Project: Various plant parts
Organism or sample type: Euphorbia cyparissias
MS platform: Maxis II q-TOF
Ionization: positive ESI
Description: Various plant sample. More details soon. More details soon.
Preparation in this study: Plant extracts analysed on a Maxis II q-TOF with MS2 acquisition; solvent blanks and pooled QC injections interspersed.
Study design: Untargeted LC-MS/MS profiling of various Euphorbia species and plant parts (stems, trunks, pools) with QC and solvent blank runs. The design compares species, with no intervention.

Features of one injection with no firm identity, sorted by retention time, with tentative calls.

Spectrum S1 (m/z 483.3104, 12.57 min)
171.0791 -> 15 <C12H11O+> | 213.1252 -> 11 <C15H17O+> | 237.1260 -> 9 <C17H17O+> | 265.1556 -> 21 <C19H21O+> | 283.1662 -> 67 <C19H23O2+>
293.1503 -> 57 <C20H21O2+> | 311.1606 -> 100 <C20H23O3+> | 312.1637 -> 14 | 329.1719 -> 24 <C20H25O4+> | 483.3051 -> 24 <C30H43O5+ precursor>
Interpretation: Ion formula probably C30H43O5+.

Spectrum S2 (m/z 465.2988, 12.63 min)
155.1414 -> 42 <C10H19O+> | 265.1533 -> 23 | 283.1667 -> 18 <C19H23O2+> | 293.1499 -> 59 <C20H21O2+> | 295.1650 -> 13
311.1621 -> 100 <C20H23O3+> | 312.1624 -> 18 | 407.3605 -> 14 | 425.3745 -> 29 | 465.2950 -> 56 <C30H41O4+ precursor>
Interpretation: Ion formula probably C30H41O4+. This ion alone may not settle the call.

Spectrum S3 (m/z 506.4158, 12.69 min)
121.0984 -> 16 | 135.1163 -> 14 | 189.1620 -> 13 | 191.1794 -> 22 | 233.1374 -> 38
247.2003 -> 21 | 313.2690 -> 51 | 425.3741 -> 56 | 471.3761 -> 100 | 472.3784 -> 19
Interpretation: Ion formula probably C31H56NO4+. This scan alone may not settle the call.
